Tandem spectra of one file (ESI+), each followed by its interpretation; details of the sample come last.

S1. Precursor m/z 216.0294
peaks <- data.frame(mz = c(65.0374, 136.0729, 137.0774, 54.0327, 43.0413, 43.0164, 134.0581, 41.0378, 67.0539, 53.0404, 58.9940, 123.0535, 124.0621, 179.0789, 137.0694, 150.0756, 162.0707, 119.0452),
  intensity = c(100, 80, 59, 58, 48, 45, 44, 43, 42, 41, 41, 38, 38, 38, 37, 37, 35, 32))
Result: Precursor loses SO3 to 136.0729. Small ions: 54.0327 C3H4N+, 43.0164 C2H3O+, 41.0378 C3H5+. No formula scored well. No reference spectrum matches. RT 4.1 min. Collision energy 20.

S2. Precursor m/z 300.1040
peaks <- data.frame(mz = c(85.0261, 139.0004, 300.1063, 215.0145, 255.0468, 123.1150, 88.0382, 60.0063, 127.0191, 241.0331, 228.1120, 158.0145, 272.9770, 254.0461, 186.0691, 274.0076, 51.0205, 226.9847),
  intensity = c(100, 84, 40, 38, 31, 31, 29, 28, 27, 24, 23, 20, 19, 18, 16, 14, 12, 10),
  assignment = c("C4H5O2+", NA, "C13H18NO7+ precursor", NA, "C11H11O7+ (C2H7N lost)", "C9H15+", "C3H6NO2+", "CH2NO2+", NA, "C10H9O7+ (C3H9N lost)", NA, NA, NA, NA, NA, NA, NA, NA))
Result: Ion formula probably C13H18NO7+. A better scan would help confirm this. RT 4.1 min. Collision energy 20.

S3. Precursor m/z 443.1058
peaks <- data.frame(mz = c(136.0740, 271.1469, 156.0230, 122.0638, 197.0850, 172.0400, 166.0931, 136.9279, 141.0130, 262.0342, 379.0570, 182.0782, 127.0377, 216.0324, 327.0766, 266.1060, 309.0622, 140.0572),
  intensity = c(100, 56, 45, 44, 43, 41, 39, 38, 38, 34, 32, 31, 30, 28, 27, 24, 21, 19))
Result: Tentative formulas, best first: C22H23N2O4S2+ (92% of fragment height). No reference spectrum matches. RT 4.1 min. Collision energy 20.

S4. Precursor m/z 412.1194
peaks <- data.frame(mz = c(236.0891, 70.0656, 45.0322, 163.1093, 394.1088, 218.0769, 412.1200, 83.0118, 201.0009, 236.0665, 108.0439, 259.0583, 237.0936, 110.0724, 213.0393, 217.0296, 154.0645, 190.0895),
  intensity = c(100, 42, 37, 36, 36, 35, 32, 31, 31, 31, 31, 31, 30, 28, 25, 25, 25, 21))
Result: Precursor loses H2O to 394.1088, C6H8O6 to 236.0891. Tentative formulas, best first: C18H22NO10+ (85% of fragment height); C22H22NO5S+ (89% of fragment height). The first would be C18H21NO10 as [M+H]+. If C18H22NO10+: fragment formulas: 394.1088 C18H20NO9+, 259.0583 C14H11O5+, 236.0891 C12H14NO4+, 213.0393 C9H9O6+, 201.0009 C7H5O7+, 163.1093 C11H15O+, 154.0645 C11H8N+, 108.0439 C6H6NO+, 83.0118 C4H3O2+, 70.0656 C4H8N+, 45.0322 C2H5O+. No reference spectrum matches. RT 4.1 min. Collision energy 20.

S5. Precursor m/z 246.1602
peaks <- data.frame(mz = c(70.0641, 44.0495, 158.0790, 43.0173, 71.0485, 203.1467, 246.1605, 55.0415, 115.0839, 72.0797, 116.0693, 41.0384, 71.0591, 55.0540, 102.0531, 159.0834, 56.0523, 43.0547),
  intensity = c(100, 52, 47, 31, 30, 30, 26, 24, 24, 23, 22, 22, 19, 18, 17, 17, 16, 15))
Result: Small ions: 72.0797 C4H10N+, 71.0591 C3H7N2+, 70.0641 C4H8N+, 55.0540 C4H7+, 44.0495 C2H6N+, 43.0547 C3H7+, 43.0173 C2H3O+, 41.0384 C3H5+. Possible markers: 70.0641 (proline immonium). No formula scored well. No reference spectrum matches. RT 4.1 min. Collision energy 20.

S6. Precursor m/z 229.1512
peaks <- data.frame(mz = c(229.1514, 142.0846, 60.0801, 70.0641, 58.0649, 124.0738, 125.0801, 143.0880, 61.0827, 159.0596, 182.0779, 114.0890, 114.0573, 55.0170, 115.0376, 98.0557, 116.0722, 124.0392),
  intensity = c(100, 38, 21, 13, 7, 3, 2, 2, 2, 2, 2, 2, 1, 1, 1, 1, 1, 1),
  assignment = c("C11H21N2O3+ precursor", "C7H12NO2+ (C4H9NO lost)", "C3H10N+", "C4H8N+", "C3H8N+", "C7H10NO+", NA, NA, NA, NA, NA, "C6H12NO+", NA, NA, NA, NA, NA, NA))
Result: Tentatively Tmap, CC(C(=O)N1CCCC1C(=O)[O-])[N+](C)(C)C (C11H21N2O3, [M]+). Class: Carboxylic acids and derivatives. RT 4.1 min. Collision energy 20.
Possible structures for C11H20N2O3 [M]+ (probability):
- 0.69 Tmap, CC(C(=O)N1CCCC1C(=O)[O-])[N+](C)(C)C
- 0.31 not listed

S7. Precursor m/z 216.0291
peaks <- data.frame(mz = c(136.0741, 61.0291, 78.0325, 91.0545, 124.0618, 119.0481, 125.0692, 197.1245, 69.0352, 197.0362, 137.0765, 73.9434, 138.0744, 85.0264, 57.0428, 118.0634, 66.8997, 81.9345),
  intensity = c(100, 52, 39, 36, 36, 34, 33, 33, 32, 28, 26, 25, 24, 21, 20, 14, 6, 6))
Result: Precursor loses SO3 to 136.0741. Small ions: 61.0291 C2H5O2+, 57.0428 C2H5N2+. Tentative formulas, best first: C8H10NO4S+ (43% of fragment height). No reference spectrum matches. RT 4.1 min. Collision energy 20.

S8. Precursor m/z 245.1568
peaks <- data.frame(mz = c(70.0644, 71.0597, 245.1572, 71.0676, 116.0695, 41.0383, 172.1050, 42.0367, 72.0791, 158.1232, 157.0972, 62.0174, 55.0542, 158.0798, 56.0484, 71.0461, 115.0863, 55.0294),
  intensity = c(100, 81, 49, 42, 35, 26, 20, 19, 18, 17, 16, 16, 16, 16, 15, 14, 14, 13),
  assignment = c("C4H8N+", "C3H7N2+", "C10H21N4O3+ precursor", NA, "C5H10NO2+", "C3H5+", NA, NA, "C4H10N+", NA, "C7H13N2O2+ (C3H8N2O lost)", NA, "C4H7+", "C7H12NO3+ (C3H9N3 lost)", "C3H6N+", NA, "C5H11N2O+", "C2H3N2+"))
Result: C10H21N4O3+; most likely C10H20N4O3 as [M+H]+. No structure assigned. Class: Carboxylic acids and derivatives. RT 4.1 min. Collision energy 20.
Possible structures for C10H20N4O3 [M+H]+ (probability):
- 0.21 CN=C(NC)NCCCC(NC(C)=O)C(=O)O (in silico)
- 0.79 not listed

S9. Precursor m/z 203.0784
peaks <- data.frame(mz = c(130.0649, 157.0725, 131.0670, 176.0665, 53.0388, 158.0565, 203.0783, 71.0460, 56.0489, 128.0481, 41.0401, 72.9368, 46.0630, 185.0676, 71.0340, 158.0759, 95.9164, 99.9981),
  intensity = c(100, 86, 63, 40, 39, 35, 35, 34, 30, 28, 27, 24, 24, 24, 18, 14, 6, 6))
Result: Ion formula C11H11N2O2+; adduct and structure open. A better scan would help confirm this. RT 4.1 min. Collision energy 20.

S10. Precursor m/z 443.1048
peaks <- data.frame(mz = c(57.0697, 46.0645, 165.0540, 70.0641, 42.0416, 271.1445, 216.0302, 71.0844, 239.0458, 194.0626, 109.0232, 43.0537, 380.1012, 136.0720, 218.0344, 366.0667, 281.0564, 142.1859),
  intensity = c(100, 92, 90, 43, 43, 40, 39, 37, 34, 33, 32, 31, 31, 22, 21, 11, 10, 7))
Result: Precursor loses C6H10O5 to 281.0564. Small ions: 71.0844 C5H11+, 70.0641 C4H8N+, 57.0697 C4H9+, 46.0645 C2H8N+, 43.0537 C3H7+. Possible markers: 70.0641 (proline immonium). Tentative formulas, best first: C21H19N2O9+ (87% of fragment height). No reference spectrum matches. RT 4.1 min. Collision energy 20.

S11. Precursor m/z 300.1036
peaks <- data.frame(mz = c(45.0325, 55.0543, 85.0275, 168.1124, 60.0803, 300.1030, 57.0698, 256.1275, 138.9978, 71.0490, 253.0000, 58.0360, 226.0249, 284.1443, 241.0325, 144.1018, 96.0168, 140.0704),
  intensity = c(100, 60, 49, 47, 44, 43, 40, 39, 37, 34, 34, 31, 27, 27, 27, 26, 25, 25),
  assignment = c("C2H5O+", "C4H7+", "C4H5O2+", NA, "C3H10N+", "C13H18NO7+ precursor", "C4H9+", NA, NA, "C4H7O+", NA, NA, NA, NA, "C10H9O7+ (C3H9N lost)", "C7H14NO2+", NA, "C7H10NO2+"))
Result: Ion formula probably C13H18NO7+. A better scan would help confirm this. RT 4.1 min. Collision energy 20.

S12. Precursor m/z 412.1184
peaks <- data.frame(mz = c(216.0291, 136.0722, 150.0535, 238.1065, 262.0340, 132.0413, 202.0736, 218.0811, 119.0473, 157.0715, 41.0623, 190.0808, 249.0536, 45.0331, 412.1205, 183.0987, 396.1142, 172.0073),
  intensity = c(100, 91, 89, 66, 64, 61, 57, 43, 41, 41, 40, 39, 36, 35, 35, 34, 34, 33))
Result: Small ions: 45.0331 C2H5O+. Tentative formulas, best first: C18H22NO10+ (86% of fragment height). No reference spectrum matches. RT 4.1 min. Collision energy 20.

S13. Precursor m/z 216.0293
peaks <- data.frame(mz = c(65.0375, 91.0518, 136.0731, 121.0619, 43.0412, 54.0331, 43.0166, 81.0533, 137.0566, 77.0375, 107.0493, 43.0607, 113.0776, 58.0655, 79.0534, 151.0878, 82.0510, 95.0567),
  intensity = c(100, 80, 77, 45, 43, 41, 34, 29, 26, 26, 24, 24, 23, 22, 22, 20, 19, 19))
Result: Precursor loses SO3 to 136.0731. Small ions: 58.0655 C3H8N+, 54.0331 C3H4N+, 43.0166 C2H3O+. No formula scored well. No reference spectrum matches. RT 4.1 min. Collision energy 20.

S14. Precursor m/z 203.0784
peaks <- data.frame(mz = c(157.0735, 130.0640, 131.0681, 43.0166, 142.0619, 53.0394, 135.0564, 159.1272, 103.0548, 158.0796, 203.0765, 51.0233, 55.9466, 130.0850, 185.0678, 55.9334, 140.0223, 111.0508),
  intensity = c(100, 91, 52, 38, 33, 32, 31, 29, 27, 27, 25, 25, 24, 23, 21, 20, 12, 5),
  assignment = c("C10H9N2+ (CH2O2 lost)", "C9H8N+ (C2H3NO2 lost)", NA, "C2H3O+", NA, "C4H5+", "C7H7N2O+ (C4H4O lost)", NA, "C8H7+", NA, NA, "C4H3+", NA, NA, "C11H9N2O+ (H2O lost)", NA, NA, NA))
Result: Ion formula C11H11N2O2+; adduct and structure open. A better scan would help confirm this. RT 4.1 min. Collision energy 20.

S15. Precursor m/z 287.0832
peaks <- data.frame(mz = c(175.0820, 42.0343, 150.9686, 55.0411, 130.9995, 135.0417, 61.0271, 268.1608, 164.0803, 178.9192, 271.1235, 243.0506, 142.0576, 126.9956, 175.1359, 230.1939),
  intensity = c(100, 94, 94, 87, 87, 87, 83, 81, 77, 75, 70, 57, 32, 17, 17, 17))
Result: Small ions: 61.0271 C2H5O2+, 42.0343 C2H4N+. No formula scored well. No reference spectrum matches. RT 4.1 min. Collision energy 20.

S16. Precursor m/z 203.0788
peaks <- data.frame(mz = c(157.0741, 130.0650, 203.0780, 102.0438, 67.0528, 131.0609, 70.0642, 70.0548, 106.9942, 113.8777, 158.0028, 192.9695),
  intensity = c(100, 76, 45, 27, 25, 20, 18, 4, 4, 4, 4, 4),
  assignment = c("C10H9N2+ (CH2O2 lost)", "C9H8N+ (C2H3NO2 lost)", "C11H11N2O2+ precursor", NA, "C5H7+", "C8H7N2+ (C3H4O2 lost)", NA, NA, NA, NA, NA, NA))
Result: Ion formula C11H11N2O2+; adduct and structure open. A better scan would help confirm this. RT 4.1 min. Collision energy 20.
Possible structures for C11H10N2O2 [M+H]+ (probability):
- 0.10 Imino-tryptophan, N=C(Cc1c[nH]c2ccccc12)C(=O)O
- 0.90 not listed

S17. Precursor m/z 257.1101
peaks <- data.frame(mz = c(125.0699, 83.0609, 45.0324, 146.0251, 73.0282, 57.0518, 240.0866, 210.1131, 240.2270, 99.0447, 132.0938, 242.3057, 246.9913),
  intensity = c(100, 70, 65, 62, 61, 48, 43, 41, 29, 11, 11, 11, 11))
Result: Precursor loses C5H8O4 to 125.0699. Tentative formulas, best first: C11H17N2O5+ (67% of fragment height). The first would be C11H16N2O5 as [M+H]+. If C11H17N2O5+: assigned ions: 240.0866 C11H14NO5+, 125.0699 C6H9N2O+, 99.0447 C5H7O2+, 83.0609 C4H7N2+, 73.0282 C3H5O2+, 45.0324 C2H5O+. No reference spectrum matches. RT 4.1 min. Collision energy 20.

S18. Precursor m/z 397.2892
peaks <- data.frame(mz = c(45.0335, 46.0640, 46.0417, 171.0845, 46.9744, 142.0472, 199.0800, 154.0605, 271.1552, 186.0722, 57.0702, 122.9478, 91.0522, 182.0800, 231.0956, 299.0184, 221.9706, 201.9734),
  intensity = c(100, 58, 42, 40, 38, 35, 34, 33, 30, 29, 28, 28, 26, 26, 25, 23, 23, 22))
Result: Small ions: 57.0702 C4H9+, 46.0640 C2H8N+, 45.0335 C2H5O+. No formula scored well. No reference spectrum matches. RT 4.1 min. Collision energy 20.

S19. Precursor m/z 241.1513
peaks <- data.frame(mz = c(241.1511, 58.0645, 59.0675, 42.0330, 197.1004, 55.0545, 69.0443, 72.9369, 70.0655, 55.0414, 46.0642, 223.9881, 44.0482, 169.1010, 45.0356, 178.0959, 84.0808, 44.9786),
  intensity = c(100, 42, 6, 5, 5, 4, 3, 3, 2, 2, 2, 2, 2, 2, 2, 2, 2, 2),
  assignment = c("C12H21N2O3+ precursor", "C3H8N+", NA, "C2H4N+", NA, "C4H7+", "C3H5N2+", NA, "C4H8N+", NA, "C2H8N+", NA, "C2H6N+", NA, NA, NA, NA, NA))
Result: Ion formula probably C12H21N2O3+. RT 4.1 min. Collision energy 20.

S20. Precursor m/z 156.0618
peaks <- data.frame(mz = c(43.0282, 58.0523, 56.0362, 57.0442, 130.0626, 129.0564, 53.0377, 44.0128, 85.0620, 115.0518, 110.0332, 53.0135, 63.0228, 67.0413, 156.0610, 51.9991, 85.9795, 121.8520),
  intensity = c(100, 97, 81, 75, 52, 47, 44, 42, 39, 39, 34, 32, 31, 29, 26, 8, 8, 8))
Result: No formula scored well. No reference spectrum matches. RT 4.1 min. Collision energy 20.

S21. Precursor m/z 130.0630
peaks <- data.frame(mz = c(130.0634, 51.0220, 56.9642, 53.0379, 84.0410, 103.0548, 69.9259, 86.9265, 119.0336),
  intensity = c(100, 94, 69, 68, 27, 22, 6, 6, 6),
  assignment = c("C9H8N+ precursor", "C4H3+ (C5H5N lost)", NA, "C4H5+ (C5H3N lost)", NA, "C8H7+ (HCN lost)", NA, NA, NA))
Result: Ion formula C9H8N+; adduct and structure open. A better scan would help confirm this. RT 4.1 min. Collision energy 20.

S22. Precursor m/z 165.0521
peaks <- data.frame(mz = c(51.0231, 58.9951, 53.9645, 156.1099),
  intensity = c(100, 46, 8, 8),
  assignment = c("C4H3+", NA, NA, NA))
Result: Ion formula C9H9O3+; adduct and structure open. A better scan would help confirm this. RT 4.1 min. Collision energy 20.

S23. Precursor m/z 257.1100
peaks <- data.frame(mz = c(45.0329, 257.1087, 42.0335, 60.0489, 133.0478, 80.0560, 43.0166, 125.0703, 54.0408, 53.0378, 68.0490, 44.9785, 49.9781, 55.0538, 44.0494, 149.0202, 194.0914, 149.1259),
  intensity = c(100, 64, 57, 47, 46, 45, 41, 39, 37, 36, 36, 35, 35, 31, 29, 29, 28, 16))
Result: Precursor loses C5H8O4 to 125.0703. Small ions: 149.1259 C6H17N2O2+, 55.0538 C4H7+, 45.0329 C2H5O+, 44.0494 C2H6N+, 43.0166 C2H3O+, 42.0335 C2H4N+. No formula scored well. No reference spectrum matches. RT 4.1 min. Collision energy 20.

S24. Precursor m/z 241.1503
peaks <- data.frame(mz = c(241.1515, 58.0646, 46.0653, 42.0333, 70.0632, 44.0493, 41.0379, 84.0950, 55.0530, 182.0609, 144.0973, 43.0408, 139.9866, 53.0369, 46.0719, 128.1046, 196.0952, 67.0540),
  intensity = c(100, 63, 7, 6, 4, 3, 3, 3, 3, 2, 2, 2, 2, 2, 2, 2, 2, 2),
  assignment = c("C12H21N2O3+ precursor", "C3H8N+", "C2H8N+", "C2H4N+", "C4H8N+", "C2H6N+", "C3H5+", NA, "C4H7+", NA, NA, NA, NA, NA, NA, NA, NA, NA))
Result: Ion formula probably C12H21N2O3+. RT 4.1 min. Collision energy 20.

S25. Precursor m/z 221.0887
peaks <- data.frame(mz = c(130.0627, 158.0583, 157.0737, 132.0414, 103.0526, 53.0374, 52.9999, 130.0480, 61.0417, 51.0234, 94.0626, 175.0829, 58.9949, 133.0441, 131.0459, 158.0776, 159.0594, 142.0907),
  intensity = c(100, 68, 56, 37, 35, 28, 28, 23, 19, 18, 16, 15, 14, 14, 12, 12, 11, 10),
  assignment = c("C9H8N+ (C2H5NO3 lost)", "C10H8NO+ (CH5NO2 lost)", "C10H9N2+ (CH2O2 + H2O lost)", NA, "C8H7+", "C4H5+", NA, "C5H8NO3+ (C6H5N lost)", NA, "C4H3+", NA, NA, NA, NA, "C4H7N2O3+ (C7H6 lost)", NA, NA, NA))
Result: Ion formula C11H13N2O3+; adduct and structure open. A better scan would help confirm this. RT 4.1 min. Collision energy 20.
Possible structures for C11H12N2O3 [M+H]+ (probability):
- 0.18 2-hydroxy-tryptophan, NC(Cc1c(O)[nH]c2ccccc12)C(=O)O
- 0.16 Oxindolylalanine, NC(CC1C(=O)Nc2ccccc21)C(=O)O
- 0.66 not listed

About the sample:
Species: Homo sapiens
Mass spectrometer: Bruker TIMS tof MS
Preparation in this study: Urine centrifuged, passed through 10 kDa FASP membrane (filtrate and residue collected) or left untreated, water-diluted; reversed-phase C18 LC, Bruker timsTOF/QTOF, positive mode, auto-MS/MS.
Sample metadata: extract: FASP filtrate; material: urine; chromatography: Reversed phase; Bruker Intensity Solo 1.8 C18-2 (2.1 × 100 mm 1.8 μm 90 Å); sample source: Urine
Data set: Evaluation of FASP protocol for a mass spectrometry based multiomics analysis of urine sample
